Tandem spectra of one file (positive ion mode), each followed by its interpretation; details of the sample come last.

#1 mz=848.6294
117.091:999[C6H13O2+] 175.133:419[C9H19O3+] 115.075:282[C6H11O2+] 233.175:131[C12H25O4+] 101.096:87[C6H13O+] 99.080:84[C6H11O+] 97.065:61[C6H9O+] 87.044:58[C4H7O2+] 157.122:56[C9H17O2+] 447.349:43 159.138:38 81.070:30
Assignment: Likely CC(O)COC(C)COC(C)COC(C)COC(C)COC(C)COC(C)COC(C)COC(C)COC(C)COC(C)COC(C)COC(C)COC(C)CO (C42H86O15, [M+NH4]+). Estimated probability 0.78. Observed at 319 s.
Structure candidates for C42H86O15 [M+NH4]+, most likely first: CC(O)COC(C)COC(C)COC(C)COC(C)COC(C)COC(C)COC(C)COC(C)COC(C)COC(C)COC(C)COC(C)COC(C)CO (78%); not listed (22%)

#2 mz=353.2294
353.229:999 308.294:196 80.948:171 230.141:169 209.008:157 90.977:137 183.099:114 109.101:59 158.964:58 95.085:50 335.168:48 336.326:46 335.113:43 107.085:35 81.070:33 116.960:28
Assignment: Tentative composition C18H34NaO5+. A better scan would help confirm this. Observed at 320 s.

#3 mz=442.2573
119.086:999[C9H11+] 343.223:203 200.986:111 123.079:40 135.080:37 159.117:37 90.977:32
Assignment: Tentative composition C26H36NO5+. Another ion of the same compound would help confirm this. Estimated probability 0.53. Observed at 322 s.

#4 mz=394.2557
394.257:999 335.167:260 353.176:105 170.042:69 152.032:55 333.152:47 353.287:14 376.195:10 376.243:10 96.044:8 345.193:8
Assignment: The ion is C20H37NNaO5+. Another ion of the same compound would help confirm this. Observed at 322 s.

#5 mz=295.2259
277.216:999[C18H29O2+] 151.112:356[C10H15O+] 93.070:260[C7H9+] 81.070:226[C6H9+] 95.049:217[C6H7O+] 107.085:207[C8H11+] 161.132:198[C12H17+] 133.101:163[C10H13+] 79.054:150[C6H7+] 147.117:142[C11H15+] 105.070:138[C8H9+] 95.085:130[C7H11+] 81.034:124[C5H5O+] 149.132:116[C11H17+] 241.195:107[C18H25+] 135.117:105[C10H15+] 121.101:101[C9H13+] 90.977:100 259.205:92[C18H27O+] 109.101:85[C8H13+] 231.211:84[C17H27+] 125.096:81[C8H13O+]
Assignment: Tentatively the lipid FA 18:3;O (C18H30O3, [M+H]+). Estimated probability 0.55. Observed at 323 s.

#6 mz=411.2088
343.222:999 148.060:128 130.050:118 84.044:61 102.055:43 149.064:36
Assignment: Low-mass fragments fit 130.050 C5H8NO3+, 84.044 C4H6NO+. Formula candidates: C18H32N2NaO7+ 0.10. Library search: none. Observed at 324 s.

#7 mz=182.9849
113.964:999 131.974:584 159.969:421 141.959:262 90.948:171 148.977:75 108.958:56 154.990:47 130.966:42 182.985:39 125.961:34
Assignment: Reads as inorganic or metal-containing ion. Estimated probability 0.80. Observed at 325 s.

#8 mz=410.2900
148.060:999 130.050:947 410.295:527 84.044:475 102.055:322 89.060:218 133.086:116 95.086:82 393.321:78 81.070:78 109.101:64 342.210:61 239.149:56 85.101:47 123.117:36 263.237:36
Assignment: Low-mass fragments fit 133.086 C6H13O3+, 130.050 C5H8NO3+, 109.101 C8H13+, 102.055 C4H8NO2+, 95.086 C7H11+, 89.060 C4H9O2+, 84.044 C4H6NO+, 81.070 C6H9+. Possible markers: 89.060 (polyethylene glycol unit), 84.044 (glutamate or glutamine fragment). Formula: undetermined. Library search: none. Observed at 326 s.

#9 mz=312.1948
312.195:999[precursor] 164.107:451[C10H14NO+] 269.141:216[C17H19NO2+•] 268.133:111[C17H18NO2+] 297.172:93[C19H23NO2+•] 284.164:70[C18H22NO2+] 270.148:62[C17H20NO2+] 296.164:38[C19H22NO2+] 240.102:32[C15H14NO2+] 271.156:31 162.091:26[C10H12NO+] 137.096:24[C9H13O+] 254.117:24[C16H16NO2+] 227.094:18 147.080:17
Assignment: [M+H]+ of C20H25NO2; a weak lead is CC1=CC(=O)C(C(C)C)=CC1=Nc1cc(C(C)C)c(O)cc1C or something close to it. Estimated probability 0.51. Observed at 328 s.
Structure candidates for C20H25NO2 [M+H]+, most likely first: CC1=CC(=O)C(C(C)C)=CC1=Nc1cc(C(C)C)c(O)cc1C (41%); not listed (59%)

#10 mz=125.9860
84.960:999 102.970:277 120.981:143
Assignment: Probably not a sample metabolite as such: calcium adduct ion, CaC3H4NO2+. Estimated probability 0.65. Observed at 329 s.

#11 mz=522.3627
153.127:999[C10H17O+] 171.138:936[C10H19O2+] 135.117:345[C10H15+] 85.029:137[C4H5O2+] 189.148:111[C10H21O3+] 97.065:62[C6H9O+] 129.055:61[C6H9O3+] 95.086:55[C7H11+] 107.086:53[C8H11+] 93.070:51[C7H9+] 341.269:50[C20H37O4+] 81.070:37 83.086:36 109.101:32 111.081:32 111.117:31 359.280:30
Assignment: Likely Rha-C10-C10, CCCCCCCC(CC(=O)O)OC(=O)CC(CCCCCCC)OC1OC(C)C(O)C(O)C1O or a close isomer (C26H48O9, [M+NH4]+). Likely class: Fatty Acyls. Estimated probability 0.76. Observed at 331 s.
Structure candidates for C26H48O9 [M+NH4]+, most likely first: Rha-C10-C10, CCCCCCCC(CC(=O)O)OC(=O)CC(CCCCCCC)OC1OC(C)C(O)C(O)C1O (76%); not listed (24%)

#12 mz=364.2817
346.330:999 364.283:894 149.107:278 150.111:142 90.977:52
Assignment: The ion is C20H39NNaO3+. Another ion of the same compound would help confirm this. Observed at 332 s.

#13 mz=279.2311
153.127:999[C10H17O+] 95.085:806[C7H11+] 81.070:785[C6H9+] 279.231:678[precursor] 135.117:628[C10H15+] 93.070:595[C7H9+] 109.101:567[C8H13+] 107.085:531[C8H11+] 121.101:522[C9H13+] 83.086:472[C6H11+] 261.221:330[C18H29O+] 79.054:269[C6H7+] 149.023:246 123.117:220[C9H15+] 243.211:217[C18H27+] 149.133:185[C11H17+] 97.065:172[C6H9O+] 233.226:166[C17H29+] 137.132:142[C10H17+] 97.101:129[C7H13+] 133.101:124[C10H13+] 149.096:118[C10H13O+]
Assignment: The ion is C18H31O2+. Likely class: Fatty Acyls. Estimated probability 1.00. Observed at 335 s.

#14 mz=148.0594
84.044:999[C4H6NO+] 102.055:330[C4H8NO2+] 130.050:323[C5H8NO3+] 148.060:80[precursor]
Assignment: Likely glutamic acid, NC(CCC(=O)O)C(=O)O or a close isomer (C5H9NO4, [M+H]+). Estimated probability 0.75. Observed at 336 s.
Structure candidates for C5H9NO4 [M+H]+, most likely first: glutamic acid, NC(CCC(=O)O)C(=O)O (47%); not listed (53%)

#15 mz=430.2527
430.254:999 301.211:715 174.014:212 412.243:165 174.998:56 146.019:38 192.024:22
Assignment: Mass differences fit H2O to 412.243, C5H7NO3 to 301.211. Formula: undetermined. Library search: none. Observed at 337 s.

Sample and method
Organism: Homo sapiens
Acquired on: Q Exactive
Preparation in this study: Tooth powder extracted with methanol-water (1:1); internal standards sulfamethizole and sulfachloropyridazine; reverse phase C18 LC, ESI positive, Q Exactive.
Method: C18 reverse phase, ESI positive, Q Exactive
Material: tooth powder
Clinical group: no disease reported
Extract: methanol-water (1:1)
Dataset: phase2 1000 teeth
Keywords: Teeth, Stains
